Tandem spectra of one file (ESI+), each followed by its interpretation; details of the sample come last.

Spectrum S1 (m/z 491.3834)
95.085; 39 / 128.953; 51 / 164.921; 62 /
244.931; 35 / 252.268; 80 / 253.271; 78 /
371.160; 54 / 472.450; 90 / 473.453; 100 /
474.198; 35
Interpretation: Ion formula probably C29H51N2O4+. A better scan would help confirm this. Some main peaks are unassigned, so the spectrum may be mixed. Retention 843 s.

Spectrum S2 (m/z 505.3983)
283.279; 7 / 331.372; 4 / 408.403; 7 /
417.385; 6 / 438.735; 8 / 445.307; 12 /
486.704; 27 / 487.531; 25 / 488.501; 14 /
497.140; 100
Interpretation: Ion formula probably C30H53N2O4+. A better scan would help confirm this. Some main peaks are unassigned, so the spectrum may be mixed. Retention 913 s.

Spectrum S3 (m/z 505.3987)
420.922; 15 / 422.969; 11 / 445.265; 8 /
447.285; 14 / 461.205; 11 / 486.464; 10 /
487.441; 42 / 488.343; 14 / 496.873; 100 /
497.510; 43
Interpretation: Ion formula probably C30H53N2O4+. A better scan would help confirm this. Some main peaks are unassigned, so the spectrum may be mixed. Retention 894 s.

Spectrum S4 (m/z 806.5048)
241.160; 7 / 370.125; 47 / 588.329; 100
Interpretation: Ion C48H69N3NaO6+, likely [M+Na]+ of C48H69N3O6; structure open. A better scan would help confirm this. Retention 846 s.
Chance of each structure for C48H69N3O6 [M+Na]+: Irganox 3114, CC(C)(C)c1cc(Cn2c(=O)n(Cc3cc(C(C)(C)C)c(O)c(C(C)(C)C)c3)c(=O)n(Cc3cc(C(C)(C)C)c(O)c(C(C)(C)C)c3)c2=O)cc(C(C)(C)C)c1O: 0.30; not listed: 0.70
Peak formulas, by exact mass: 370.125 = C18H21NNaO6+

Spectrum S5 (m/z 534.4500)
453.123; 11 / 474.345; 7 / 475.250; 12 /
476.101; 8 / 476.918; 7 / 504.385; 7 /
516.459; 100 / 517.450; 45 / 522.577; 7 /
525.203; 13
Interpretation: Ion formula probably C33H60NO4+. A better scan would help confirm this. Some main peaks are unassigned, so the spectrum may be mixed. Retention 921 s.

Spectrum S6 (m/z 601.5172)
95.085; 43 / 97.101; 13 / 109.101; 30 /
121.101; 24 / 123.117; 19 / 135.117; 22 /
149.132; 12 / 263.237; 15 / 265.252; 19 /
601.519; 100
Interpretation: Ion C39H69O4+, likely [M+H-H2O]+ of C39H70O5; structure open. Retention 924 s.
Peak formulas, by exact mass: 95.085 = C7H11+; 97.101 = C7H13+; 109.101 = C8H13+; 121.101 = C9H13+; 123.117 = C9H15+; 135.117 = C10H15+; 149.132 = C11H17+; 263.237 = C18H31O+; 265.252 = C18H33O+; 601.519 = precursor

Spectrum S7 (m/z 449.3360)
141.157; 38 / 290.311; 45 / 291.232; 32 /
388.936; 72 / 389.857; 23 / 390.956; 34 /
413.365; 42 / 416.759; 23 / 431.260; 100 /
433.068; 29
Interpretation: Ion formula probably C26H45N2O4+. A better scan would help confirm this. Some main peaks are unassigned, so the spectrum may be mixed. Retention 815 s.

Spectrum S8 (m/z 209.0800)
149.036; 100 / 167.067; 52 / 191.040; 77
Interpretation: The ion is C11H13O4+. A better scan would help confirm this. Some main peaks are unassigned, so the spectrum may be mixed. Retention 856 s.

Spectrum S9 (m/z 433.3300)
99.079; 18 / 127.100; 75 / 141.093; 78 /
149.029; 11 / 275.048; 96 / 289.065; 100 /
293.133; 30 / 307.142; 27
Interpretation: Ion formula probably C27H45O4+. A better scan would help confirm this. Some main peaks are unassigned, so the spectrum may be mixed. Retention 861 s.

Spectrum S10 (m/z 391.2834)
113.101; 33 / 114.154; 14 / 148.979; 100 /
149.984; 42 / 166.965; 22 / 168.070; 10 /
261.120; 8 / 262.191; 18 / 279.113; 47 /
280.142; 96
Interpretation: The ion is C24H39O4+. A better scan would help confirm this. Some main peaks are unassigned, so the spectrum may be mixed. Retention 827 s.

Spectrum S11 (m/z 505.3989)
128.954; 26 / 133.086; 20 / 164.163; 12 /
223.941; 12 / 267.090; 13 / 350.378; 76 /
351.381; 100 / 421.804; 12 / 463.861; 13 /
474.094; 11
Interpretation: Ion formula probably C30H53N2O4+. A better scan would help confirm this. Retention 885 s.

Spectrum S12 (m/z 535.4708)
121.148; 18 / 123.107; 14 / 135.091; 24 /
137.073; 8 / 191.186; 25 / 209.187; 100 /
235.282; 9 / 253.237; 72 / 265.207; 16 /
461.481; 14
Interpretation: The ion is C34H63O4+. A better scan would help confirm this. Retention 825 s.

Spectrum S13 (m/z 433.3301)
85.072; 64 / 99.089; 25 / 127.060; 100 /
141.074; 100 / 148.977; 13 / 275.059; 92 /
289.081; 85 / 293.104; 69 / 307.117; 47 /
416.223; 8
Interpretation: Ion formula probably C27H45O4+. A better scan would help confirm this. Some main peaks are unassigned, so the spectrum may be mixed. Retention 838 s.

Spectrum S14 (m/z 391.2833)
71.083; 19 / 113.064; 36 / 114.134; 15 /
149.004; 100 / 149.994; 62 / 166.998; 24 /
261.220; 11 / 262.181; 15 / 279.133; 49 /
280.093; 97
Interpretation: Ion formula probably C24H39O4+. A better scan would help confirm this. Some main peaks are unassigned, so the spectrum may be mixed. Retention 865 s.

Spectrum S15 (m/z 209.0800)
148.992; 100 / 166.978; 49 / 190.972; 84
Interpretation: Likely siloxane background ion. A better scan would help confirm this. Retention 907 s.

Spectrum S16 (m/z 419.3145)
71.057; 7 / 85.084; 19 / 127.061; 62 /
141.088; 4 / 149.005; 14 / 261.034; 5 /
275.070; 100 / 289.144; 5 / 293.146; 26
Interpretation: The ion is C26H43O4+. A better scan would help confirm this. Some main peaks are unassigned, so the spectrum may be mixed. Retention 823 s.

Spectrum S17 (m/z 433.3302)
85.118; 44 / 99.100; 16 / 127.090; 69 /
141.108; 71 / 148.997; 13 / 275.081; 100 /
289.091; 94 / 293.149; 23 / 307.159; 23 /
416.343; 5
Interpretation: Ion formula probably C27H45O4+. A better scan would help confirm this. Some main peaks are unassigned, so the spectrum may be mixed. Retention 873 s.

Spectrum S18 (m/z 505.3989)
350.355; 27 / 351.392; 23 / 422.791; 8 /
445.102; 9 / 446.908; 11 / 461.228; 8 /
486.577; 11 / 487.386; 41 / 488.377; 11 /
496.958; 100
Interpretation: Ion formula probably C30H53N2O4+. A better scan would help confirm this. Retention 885 s.

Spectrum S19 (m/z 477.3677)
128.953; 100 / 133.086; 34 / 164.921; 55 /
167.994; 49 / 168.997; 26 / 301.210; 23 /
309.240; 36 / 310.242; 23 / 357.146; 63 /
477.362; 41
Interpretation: Ion formula probably C28H49N2O4+. A better scan would help confirm this. Retention 817 s.

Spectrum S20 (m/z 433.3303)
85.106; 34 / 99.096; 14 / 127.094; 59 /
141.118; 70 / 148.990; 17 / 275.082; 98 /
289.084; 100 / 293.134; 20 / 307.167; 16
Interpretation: Ion formula probably C27H45O4+. A better scan would help confirm this. Some main peaks are unassigned, so the spectrum may be mixed. Retention 883 s.

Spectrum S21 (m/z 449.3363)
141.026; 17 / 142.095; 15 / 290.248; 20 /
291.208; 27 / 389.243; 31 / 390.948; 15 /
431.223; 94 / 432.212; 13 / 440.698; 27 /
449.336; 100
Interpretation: Ion formula probably C26H45N2O4+. A better scan would help confirm this. Retention 842 s.

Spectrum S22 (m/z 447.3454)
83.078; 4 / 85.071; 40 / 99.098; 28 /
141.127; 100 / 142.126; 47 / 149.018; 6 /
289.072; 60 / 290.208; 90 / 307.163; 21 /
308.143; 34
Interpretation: Ion formula probably C28H47O4+. Some main peaks are unassigned, so the spectrum may be mixed. Retention 919 s.

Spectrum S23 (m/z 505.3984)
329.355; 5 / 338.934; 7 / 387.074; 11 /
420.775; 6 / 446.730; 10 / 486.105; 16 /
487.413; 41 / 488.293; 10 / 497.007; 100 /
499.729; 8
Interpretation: Ion formula probably C30H53N2O4+. A better scan would help confirm this. Some main peaks are unassigned, so the spectrum may be mixed. Retention 922 s.

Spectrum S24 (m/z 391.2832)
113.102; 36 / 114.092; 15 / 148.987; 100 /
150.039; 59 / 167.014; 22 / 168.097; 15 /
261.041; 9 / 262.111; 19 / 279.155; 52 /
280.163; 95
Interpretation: Ion formula probably C24H39O4+. Some main peaks are unassigned, so the spectrum may be mixed. Retention 898 s.

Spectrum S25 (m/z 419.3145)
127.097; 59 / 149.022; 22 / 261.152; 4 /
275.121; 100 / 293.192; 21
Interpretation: The ion is C26H43O4+. A better scan would help confirm this. Some main peaks are unassigned, so the spectrum may be mixed. Retention 837 s.

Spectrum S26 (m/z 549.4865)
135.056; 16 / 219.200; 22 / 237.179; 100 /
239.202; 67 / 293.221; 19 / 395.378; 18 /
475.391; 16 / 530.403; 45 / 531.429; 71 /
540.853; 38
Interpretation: The ion is C35H65O4+. A better scan would help confirm this. Retention 885 s.

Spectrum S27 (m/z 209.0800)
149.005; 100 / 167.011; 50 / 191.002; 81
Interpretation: Ion formula probably C11H13O4+. Some main peaks are unassigned, so the spectrum may be mixed. Retention 799 s.

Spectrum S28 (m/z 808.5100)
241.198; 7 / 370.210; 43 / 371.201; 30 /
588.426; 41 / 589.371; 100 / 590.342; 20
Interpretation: Ion formula probably C48H69N3NaO6+. What was isolated is the M+2 isotope of that ion. Retention 852 s.

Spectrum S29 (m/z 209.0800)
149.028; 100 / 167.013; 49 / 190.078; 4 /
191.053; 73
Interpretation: Ion formula probably C11H13O4+. Some main peaks are unassigned, so the spectrum may be mixed. Retention 814 s.

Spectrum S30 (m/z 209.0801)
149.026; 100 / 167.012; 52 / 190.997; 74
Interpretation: Ion formula probably C11H13O4+. Some main peaks are unassigned, so the spectrum may be mixed. Retention 916 s.

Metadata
Instrument: LTQ Velos ETD
Method: LC-MS/MS lipidomics, positive mode
Run type: pooled QC
Title: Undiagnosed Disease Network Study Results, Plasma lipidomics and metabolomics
